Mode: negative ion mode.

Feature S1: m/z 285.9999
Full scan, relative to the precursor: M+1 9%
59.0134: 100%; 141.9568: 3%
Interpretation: Small ions: 59.0134 C2H3O2-. Candidate ion formulas, none certain: C6H10ClN3O6P- (70% of fragment height); C5H10N3O7P2- (70% of fragment height). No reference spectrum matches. Elutes at 4.3 min. CE 35.

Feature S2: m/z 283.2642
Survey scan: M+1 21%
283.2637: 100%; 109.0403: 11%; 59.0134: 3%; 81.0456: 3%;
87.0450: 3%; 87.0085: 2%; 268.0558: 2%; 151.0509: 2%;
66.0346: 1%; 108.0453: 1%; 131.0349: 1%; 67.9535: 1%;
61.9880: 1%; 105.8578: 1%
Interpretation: The ion is C18H35O2-. Elutes at 4.3 min. CE 35.

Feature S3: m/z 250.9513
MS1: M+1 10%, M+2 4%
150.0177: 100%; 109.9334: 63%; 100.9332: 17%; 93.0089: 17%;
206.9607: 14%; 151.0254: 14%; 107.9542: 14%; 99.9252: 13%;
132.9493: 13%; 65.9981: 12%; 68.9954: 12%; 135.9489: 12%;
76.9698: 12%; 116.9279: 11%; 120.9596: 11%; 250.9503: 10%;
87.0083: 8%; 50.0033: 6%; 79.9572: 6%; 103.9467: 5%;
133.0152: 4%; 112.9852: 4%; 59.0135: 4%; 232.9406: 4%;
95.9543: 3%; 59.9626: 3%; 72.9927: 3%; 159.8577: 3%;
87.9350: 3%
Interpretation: Likely inorganic or metal-containing ion. Estimated probability 0.80. Elutes at 4.3 min. CE 35.

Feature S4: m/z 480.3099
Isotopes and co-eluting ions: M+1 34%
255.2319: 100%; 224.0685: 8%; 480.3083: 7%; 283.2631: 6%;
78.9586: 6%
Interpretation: Likely formula C23H48NO7P ([M-H]-, ion C23H47NO7P-). Class: Glycerophospholipids. Estimated probability 0.99. Elutes at 4.3 min. CE 35.
Fragment ions: 480.3083 C23H47NO7P- precursor; 283.2631 C18H35O2- loss of C5H12NO5P; 255.2319 C16H31O2-; 224.0685 C7H15NO5P-; 78.9586 O3P-
Possible structures for C23H48NO7P [M-H]- (probability): CCCCCCCCCCCCCCCC(=O)OCC(O)COP(=O)(O)OCCN(C)C: 0.30; other: 0.70

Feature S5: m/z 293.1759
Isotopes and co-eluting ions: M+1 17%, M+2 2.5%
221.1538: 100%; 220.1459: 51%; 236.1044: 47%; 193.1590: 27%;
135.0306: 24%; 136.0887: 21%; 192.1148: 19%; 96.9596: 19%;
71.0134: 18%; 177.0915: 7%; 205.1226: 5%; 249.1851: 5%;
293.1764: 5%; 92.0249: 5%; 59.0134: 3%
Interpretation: [M-H]- of C17H26O4; probably CC(C)(C)C1=CC(O)(CCC(=O)O)C=C(C(C)(C)C)C1=O or a near isomer. Estimated probability 0.82. Elutes at 4.3 min. CE 35.
Fragment ions: 293.1764 C17H25O4- precursor; 249.1851 C16H25O2- loss of CO2; 236.1044 C13H16O4-•; 221.1538 C14H21O2- loss of C3H4O2; 220.1459 C14H20O2-•; 205.1226 C13H17O2- loss of C4H8O2; 193.1590 C13H21O- loss of C4H4O3; 192.1148 C12H16O2-•; 177.0915 C11H13O2- loss of C6H12O2; 136.0887 C9H12O-•; 71.0134 C3H3O2-
Possible structures for C17H26O4 [M-H]- (probability): CC(C)(C)C1=CC(O)(CCC(=O)O)C=C(C(C)(C)C)C1=O: 0.48; other: 0.52

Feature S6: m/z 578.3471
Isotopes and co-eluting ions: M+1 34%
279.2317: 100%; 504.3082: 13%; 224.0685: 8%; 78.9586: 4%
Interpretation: Likely the lipid LPC 18:2 (C26H50NO7P, [M+CH3COO]-). Estimated probability 0.86. Elutes at 4.3 min. CE 35.
Fragment ions: 504.3082 C25H47NO7P- loss of C3H6O2; 279.2317 C18H31O2-; 224.0685 C7H15NO5P-

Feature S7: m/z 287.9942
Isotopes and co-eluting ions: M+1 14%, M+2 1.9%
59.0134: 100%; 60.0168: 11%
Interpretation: Small ions: 59.0134 C2H3O2-. Candidate ion formulas, none certain: C8H8N3O5P2- (62% of fragment height). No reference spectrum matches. Elutes at 4.3 min. CE 35.

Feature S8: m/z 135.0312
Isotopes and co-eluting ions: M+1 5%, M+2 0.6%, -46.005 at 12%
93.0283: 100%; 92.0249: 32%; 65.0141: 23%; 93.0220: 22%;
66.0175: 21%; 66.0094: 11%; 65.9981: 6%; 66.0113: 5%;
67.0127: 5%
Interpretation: The ion is C5H3N4O-. Much of the strong signal is not assigned to this ion. Elutes at 4.3 min. CE 35.

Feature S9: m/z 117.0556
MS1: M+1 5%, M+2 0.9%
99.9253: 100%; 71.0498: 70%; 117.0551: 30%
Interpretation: The ion is C5H9O3-. Elutes at 4.3 min. CE 35.

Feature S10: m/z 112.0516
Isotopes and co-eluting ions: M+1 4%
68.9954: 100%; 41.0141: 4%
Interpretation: Likely formula C4H7N3O ([M-H]-, ion C4H6N3O-). Much of the strong signal is not assigned to this ion. Elutes at 4.3 min. CE 35.

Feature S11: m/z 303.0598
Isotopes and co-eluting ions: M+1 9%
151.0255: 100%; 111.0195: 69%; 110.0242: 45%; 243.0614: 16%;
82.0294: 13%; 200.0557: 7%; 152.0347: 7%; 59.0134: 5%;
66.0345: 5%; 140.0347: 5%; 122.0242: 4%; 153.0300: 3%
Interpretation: The ion is C10H7N8O4-. A better scan would help confirm this. Estimated probability 0.93. Elutes at 4.3 min. CE 35.
Fragment ions: 151.0255 C5H3N4O2- loss of C5H4N4O2; 111.0195 C4H3N2O2- loss of C6H4N6O2; 110.0242 C5H4NO2- loss of C5H3N7O2; 82.0294 C4H4NO-; 66.0345 C4H4N-; 59.0134 C2H3O2-

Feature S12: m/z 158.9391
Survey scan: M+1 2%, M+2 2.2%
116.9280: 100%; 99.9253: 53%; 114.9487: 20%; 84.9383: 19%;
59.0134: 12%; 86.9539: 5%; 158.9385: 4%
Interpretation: Likely inorganic or metal-containing ion. Estimated probability 0.80. Elutes at 4.3 min. CE 35.

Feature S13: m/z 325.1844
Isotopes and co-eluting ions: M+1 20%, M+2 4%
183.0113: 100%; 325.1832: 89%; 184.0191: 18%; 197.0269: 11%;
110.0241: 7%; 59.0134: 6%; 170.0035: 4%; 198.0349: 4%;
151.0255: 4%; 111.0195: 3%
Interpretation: [M-H]- of C18H30O3S; a weak lead is 4-dodecan-6-ylbenzenesulfonic acid, CCCCCCC(CCCCC)c1ccc(S(=O)(=O)O)cc1 or something close to it. Class: Benzene and substituted derivatives. Estimated probability 0.52. Elutes at 4.3 min. CE 35.
Fragment ions: 325.1832 C18H29O3S- precursor; 197.0269 C9H9O3S- loss of C9H20; 184.0191 C8H8O3S-•; 183.0113 C8H7O3S- loss of C10H22; 59.0134 C2H3O2-
Possible structures for C18H30O3S [M-H]- (probability): 4-dodecan-3-ylbenzenesulfonic acid, CCCCCCCCCC(CC)c1ccc(S(=O)(=O)O)cc1: 0.30; 4-dodecan-2-ylbenzenesulfonic acid, CCCCCCCCCCC(C)c1ccc(S(=O)(=O)O)cc1: 0.09; 4-dodecan-6-ylbenzenesulfonic acid, CCCCCCC(CCCCC)c1ccc(S(=O)(=O)O)cc1: 0.03; 4-(4,6,8-trimethylnonan-3-yl)benzenesulfonic acid, CCC(c1ccc(S(=O)(=O)O)cc1)C(C)CC(C)CC(C)C: 0.03; other: 0.55

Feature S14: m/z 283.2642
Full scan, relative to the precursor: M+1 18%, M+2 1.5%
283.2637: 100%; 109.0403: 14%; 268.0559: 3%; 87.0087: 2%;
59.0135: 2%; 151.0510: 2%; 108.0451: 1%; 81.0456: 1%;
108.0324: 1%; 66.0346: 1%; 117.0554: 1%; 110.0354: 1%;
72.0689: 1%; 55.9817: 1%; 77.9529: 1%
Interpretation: The ion is C18H35O2-. May be an in-source fragment. Elutes at 4.3 min. CE 35.

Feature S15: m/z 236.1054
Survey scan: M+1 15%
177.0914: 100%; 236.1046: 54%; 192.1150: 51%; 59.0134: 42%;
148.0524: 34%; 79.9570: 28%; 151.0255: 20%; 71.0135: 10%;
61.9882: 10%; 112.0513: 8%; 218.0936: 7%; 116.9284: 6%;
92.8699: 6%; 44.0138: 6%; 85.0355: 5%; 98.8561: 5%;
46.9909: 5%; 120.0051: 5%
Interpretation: Losses from the precursor: CO2 to 192.1150. Small ions: 112.0513 C4H6N3O-, 71.0135 C3H3O2-, 59.0134 C2H3O2-. Candidate ion formulas, none certain: C9H19NO4P- (61% of fragment height). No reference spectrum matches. Elutes at 4.3 min. CE 35.

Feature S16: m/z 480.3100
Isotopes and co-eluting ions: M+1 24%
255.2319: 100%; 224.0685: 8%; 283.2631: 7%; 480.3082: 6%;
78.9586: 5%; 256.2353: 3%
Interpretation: Likely formula C23H48NO7P ([M-H]-, ion C23H47NO7P-). Class: Glycerophospholipids. Estimated probability 0.99. Elutes at 4.3 min. CE 35.
Fragment ions: 480.3082 C23H47NO7P- precursor; 283.2631 C18H35O2- loss of C5H12NO5P; 255.2319 C16H31O2-; 224.0685 C7H15NO5P-; 78.9586 O3P-
Possible structures for C23H48NO7P [M-H]- (probability): CCCCCCCCCCCCCCCC(=O)OCC(O)COP(=O)(O)OCCN(C)C: 0.30; other: 0.70

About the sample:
Organism or sample type: Homo sapiens
Instrument: Thermo Orbitrap Fusion Lumos Tribrid
Study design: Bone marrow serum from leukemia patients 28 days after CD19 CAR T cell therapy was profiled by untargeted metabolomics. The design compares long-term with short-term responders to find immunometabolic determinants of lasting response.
Treatment: CD19 CAR T cell therapy
Material: bone marrow serum
Method: HILIC negative
Time: day 28 after CAR T infusion
Clinical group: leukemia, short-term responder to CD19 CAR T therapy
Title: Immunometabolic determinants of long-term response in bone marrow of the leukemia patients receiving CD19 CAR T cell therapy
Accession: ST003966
